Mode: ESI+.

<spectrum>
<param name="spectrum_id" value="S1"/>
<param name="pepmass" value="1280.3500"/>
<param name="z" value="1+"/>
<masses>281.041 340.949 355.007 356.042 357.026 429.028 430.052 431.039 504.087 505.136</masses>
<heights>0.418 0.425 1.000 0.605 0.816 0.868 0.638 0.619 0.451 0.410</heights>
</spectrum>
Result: Reads as siloxane background ion. This scan alone may not settle the call. It comes off at 1554 s.

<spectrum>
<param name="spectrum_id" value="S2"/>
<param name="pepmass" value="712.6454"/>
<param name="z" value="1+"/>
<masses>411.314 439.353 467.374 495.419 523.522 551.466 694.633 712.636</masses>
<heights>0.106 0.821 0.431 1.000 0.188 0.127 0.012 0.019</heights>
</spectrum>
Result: Tentative composition C43H86NO6+. This scan alone may not settle the call. Some main peaks are unassigned, so the spectrum may be mixed. It comes off at 1551 s.

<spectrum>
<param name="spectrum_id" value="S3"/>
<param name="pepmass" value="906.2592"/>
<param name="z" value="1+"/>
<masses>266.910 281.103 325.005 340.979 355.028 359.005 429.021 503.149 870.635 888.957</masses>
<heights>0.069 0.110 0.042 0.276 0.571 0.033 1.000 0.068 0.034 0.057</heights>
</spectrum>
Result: Reads as siloxane background ion. This scan alone may not settle the call. It comes off at 1450 s.

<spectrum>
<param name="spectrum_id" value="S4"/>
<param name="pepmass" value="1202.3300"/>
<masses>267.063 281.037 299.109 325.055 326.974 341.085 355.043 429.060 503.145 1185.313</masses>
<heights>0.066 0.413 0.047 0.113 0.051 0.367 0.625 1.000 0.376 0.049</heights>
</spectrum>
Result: Reads as siloxane background ion. This scan alone may not settle the call. It comes off at 1544 s.

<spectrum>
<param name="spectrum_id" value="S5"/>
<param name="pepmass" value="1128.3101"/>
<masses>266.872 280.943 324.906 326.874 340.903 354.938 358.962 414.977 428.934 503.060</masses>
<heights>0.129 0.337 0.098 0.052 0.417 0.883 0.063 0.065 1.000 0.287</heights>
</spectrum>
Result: Reads as siloxane background ion. This scan alone may not settle the call. It comes off at 1523 s.

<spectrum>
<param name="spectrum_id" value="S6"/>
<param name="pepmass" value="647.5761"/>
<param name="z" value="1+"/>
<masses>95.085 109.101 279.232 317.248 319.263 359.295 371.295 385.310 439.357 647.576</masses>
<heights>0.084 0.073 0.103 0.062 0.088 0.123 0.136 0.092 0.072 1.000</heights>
<ann>"C7H11+" "C8H13+" "C18H31O2+" "C21H33O2+" "C21H35O2+" "C24H39O2+" "C25H39O2+" "C26H41O2+" "C30H47O2+" "C45H75O2+ precursor"</ann>
</spectrum>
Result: A weak lead: CE 18:3, C45H74O2, [M+H]+. It comes off at 1517 s.

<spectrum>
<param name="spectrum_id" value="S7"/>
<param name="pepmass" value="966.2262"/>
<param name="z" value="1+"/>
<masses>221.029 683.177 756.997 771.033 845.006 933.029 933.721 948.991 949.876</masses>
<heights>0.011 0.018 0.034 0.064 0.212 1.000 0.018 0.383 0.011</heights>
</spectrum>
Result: Reads as siloxane background ion. This scan alone may not settle the call. It comes off at 1385 s.

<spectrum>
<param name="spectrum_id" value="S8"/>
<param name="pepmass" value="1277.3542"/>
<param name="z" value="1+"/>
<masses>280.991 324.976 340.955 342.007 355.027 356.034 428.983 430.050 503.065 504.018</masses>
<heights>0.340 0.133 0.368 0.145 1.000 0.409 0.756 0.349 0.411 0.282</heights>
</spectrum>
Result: Reads as siloxane background ion. This scan alone may not settle the call. It comes off at 1553 s.

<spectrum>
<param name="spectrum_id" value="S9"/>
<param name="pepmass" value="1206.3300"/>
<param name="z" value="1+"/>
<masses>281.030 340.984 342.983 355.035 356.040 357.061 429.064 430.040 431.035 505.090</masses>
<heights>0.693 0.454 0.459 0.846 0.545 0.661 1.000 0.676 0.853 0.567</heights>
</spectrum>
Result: Reads as siloxane background ion. This scan alone may not settle the call. It comes off at 1535 s.

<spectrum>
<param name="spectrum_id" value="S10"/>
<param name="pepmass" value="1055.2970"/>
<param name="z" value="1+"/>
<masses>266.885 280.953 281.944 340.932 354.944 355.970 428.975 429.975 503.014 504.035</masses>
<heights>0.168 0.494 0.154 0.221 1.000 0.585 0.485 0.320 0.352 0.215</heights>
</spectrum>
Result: Reads as siloxane background ion. This scan alone may not settle the call. It comes off at 1498 s.

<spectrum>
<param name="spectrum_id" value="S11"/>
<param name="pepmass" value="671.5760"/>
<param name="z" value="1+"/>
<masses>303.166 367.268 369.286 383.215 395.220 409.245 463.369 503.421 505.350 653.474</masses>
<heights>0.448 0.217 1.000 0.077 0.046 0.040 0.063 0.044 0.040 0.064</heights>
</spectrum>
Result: Tentative composition C47H75O2+. This scan alone may not settle the call. Some main peaks are unassigned, so the spectrum may be mixed. It comes off at 1511 s.

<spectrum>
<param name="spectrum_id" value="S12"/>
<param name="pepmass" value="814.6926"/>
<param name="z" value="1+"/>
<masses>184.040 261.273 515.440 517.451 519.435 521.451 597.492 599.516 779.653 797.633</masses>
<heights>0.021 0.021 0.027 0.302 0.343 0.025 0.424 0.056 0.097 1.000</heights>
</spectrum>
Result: The ion is C51H92NO6+. Some main peaks are unassigned, so the spectrum may be mixed. It comes off at 1530 s.

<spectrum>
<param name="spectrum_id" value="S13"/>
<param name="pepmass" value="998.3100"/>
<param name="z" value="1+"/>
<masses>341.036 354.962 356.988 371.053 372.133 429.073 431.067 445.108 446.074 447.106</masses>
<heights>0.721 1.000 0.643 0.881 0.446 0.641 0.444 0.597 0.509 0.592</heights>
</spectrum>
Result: Reads as siloxane background ion. This scan alone may not settle the call. It comes off at 1373 s.

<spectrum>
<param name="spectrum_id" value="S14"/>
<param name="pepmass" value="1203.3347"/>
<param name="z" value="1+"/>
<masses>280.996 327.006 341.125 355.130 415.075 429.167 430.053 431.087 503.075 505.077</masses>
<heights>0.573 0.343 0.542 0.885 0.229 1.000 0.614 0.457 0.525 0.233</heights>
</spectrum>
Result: Reads as siloxane background ion. This scan alone may not settle the call. It comes off at 1543 s.

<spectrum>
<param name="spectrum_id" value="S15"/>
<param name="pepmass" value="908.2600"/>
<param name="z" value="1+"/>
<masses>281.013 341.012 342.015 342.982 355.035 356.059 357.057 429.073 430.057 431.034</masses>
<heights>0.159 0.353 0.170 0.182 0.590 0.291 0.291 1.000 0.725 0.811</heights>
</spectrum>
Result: Reads as siloxane background ion. This scan alone may not settle the call. It comes off at 1432 s.

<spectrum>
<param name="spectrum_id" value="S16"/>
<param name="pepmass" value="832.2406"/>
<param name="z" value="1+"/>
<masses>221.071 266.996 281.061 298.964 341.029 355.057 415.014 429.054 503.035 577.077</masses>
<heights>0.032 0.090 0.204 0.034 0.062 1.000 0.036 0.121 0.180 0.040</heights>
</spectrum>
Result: Reads as siloxane background ion. This scan alone may not settle the call. It comes off at 1403 s.

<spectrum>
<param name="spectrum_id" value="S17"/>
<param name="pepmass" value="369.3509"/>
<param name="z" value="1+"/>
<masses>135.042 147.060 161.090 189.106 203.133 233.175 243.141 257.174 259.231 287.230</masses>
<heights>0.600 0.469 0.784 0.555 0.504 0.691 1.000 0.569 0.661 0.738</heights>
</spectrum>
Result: The ion is C27H45+. This scan alone may not settle the call. Some main peaks are unassigned, so the spectrum may be mixed. It comes off at 1525 s.

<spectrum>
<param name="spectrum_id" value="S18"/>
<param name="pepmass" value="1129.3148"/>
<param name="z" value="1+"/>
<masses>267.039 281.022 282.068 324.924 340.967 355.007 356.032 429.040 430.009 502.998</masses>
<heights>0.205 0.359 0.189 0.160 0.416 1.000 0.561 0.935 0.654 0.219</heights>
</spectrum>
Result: Reads as siloxane background ion. This scan alone may not settle the call. It comes off at 1523 s.

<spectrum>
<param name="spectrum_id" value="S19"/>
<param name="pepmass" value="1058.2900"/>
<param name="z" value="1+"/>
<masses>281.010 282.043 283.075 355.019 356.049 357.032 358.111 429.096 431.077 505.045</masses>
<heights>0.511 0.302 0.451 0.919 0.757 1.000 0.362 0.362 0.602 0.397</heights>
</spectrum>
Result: Reads as siloxane background ion. This scan alone may not settle the call. It comes off at 1500 s.

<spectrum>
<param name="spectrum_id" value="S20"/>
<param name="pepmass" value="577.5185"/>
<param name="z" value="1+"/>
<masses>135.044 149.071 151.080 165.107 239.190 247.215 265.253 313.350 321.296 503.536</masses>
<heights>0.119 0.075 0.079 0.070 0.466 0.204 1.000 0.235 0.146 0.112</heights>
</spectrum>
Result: Tentative composition C37H69O4+. It comes off at 1394 s.

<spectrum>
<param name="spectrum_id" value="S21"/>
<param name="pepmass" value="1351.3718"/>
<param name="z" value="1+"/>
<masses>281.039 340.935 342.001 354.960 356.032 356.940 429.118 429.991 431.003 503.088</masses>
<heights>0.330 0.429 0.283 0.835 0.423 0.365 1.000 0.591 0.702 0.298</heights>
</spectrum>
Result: Reads as siloxane background ion. This scan alone may not settle the call. It comes off at 1578 s.

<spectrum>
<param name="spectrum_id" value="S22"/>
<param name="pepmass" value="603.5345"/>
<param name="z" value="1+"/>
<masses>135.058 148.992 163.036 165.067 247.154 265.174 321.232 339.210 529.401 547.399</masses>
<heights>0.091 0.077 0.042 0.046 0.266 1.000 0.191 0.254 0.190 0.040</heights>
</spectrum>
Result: The ion is C39H71O4+. This scan alone may not settle the call. Some main peaks are unassigned, so the spectrum may be mixed. It comes off at 1395 s.

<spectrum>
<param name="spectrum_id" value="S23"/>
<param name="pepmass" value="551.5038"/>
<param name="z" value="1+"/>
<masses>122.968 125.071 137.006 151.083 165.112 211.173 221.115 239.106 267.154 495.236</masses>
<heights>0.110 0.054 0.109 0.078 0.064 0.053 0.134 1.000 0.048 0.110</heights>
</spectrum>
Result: The ion is C35H67O4+. This scan alone may not settle the call. It comes off at 1383 s.

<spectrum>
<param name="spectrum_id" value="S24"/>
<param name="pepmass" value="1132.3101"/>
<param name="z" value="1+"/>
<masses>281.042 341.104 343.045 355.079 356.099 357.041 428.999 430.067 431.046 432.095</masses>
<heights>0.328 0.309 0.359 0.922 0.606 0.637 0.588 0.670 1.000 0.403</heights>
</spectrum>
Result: Reads as siloxane background ion. This scan alone may not settle the call. It comes off at 1524 s.

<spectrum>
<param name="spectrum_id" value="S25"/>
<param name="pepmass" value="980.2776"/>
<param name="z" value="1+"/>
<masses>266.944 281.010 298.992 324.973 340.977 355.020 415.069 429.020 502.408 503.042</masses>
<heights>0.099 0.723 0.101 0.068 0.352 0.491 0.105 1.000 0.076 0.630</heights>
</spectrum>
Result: Reads as siloxane background ion. This scan alone may not settle the call. It comes off at 1472 s.

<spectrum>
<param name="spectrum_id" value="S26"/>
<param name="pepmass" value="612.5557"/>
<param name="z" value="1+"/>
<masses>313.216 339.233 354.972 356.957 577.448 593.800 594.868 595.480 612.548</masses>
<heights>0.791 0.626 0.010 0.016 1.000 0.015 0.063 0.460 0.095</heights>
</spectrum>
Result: The ion is C37H74NO5+. This scan alone may not settle the call. Some main peaks are unassigned, so the spectrum may be mixed. It comes off at 1386 s.

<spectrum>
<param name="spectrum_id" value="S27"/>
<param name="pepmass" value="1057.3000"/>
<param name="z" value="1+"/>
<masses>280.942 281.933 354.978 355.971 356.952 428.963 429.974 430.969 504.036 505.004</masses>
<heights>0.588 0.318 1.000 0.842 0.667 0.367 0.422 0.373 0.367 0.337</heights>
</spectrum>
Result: Reads as siloxane background ion. This scan alone may not settle the call. It comes off at 1490 s.

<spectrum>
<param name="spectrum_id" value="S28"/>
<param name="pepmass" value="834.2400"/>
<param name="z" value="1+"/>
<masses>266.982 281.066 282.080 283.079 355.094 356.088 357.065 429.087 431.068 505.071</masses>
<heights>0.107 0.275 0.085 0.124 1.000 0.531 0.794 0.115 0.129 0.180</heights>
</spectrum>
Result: Reads as siloxane background ion. This scan alone may not settle the call. It comes off at 1397 s.

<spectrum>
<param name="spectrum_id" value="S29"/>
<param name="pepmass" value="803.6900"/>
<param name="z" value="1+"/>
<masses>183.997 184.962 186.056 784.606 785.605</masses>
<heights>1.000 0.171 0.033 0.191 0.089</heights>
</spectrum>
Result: Tentative composition C46H94N2O6P+. The selected precursor is its M+2 isotope peak. It comes off at 1430 s.

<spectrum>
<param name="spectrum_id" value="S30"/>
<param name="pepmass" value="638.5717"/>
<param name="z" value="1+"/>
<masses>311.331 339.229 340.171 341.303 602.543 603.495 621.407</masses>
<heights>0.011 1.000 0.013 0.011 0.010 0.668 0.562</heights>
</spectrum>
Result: Tentative composition C39H76NO5+. This scan alone may not settle the call. Some main peaks are unassigned, so the spectrum may be mixed. It comes off at 1395 s.

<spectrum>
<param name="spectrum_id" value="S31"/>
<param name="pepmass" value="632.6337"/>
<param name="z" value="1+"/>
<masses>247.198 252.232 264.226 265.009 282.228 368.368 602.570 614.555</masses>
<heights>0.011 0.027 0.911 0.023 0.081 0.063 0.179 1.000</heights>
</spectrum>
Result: The ion is C42H82NO2+. This scan alone may not settle the call. Some main peaks are unassigned, so the spectrum may be mixed. It comes off at 1511 s.

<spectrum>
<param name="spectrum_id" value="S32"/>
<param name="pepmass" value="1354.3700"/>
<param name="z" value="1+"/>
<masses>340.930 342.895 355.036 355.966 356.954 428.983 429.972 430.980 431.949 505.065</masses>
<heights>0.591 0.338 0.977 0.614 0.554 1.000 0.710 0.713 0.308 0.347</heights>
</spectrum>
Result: Reads as siloxane background ion. This scan alone may not settle the call. It comes off at 1572 s.

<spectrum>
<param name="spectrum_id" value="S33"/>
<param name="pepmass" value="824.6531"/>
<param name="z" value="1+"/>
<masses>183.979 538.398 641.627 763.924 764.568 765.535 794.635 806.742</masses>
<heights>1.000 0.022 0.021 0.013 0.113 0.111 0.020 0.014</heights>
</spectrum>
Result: Tentative composition C48H91NO7P+. It comes off at 1385 s.

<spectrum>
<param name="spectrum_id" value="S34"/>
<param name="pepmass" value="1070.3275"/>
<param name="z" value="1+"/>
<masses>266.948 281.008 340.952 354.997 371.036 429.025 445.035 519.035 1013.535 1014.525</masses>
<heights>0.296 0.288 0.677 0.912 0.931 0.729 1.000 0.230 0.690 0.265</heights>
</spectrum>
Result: Reads as siloxane background ion. This scan alone may not settle the call. It comes off at 1406 s.

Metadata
Organism: Homo sapiens
Instrument: LTQ Velos ETD
Preparation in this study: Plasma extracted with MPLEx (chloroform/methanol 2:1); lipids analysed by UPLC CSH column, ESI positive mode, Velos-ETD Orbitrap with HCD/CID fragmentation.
Material: blood plasma
Clinical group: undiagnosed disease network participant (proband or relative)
Method: LC-MS/MS lipidomics, positive mode
Data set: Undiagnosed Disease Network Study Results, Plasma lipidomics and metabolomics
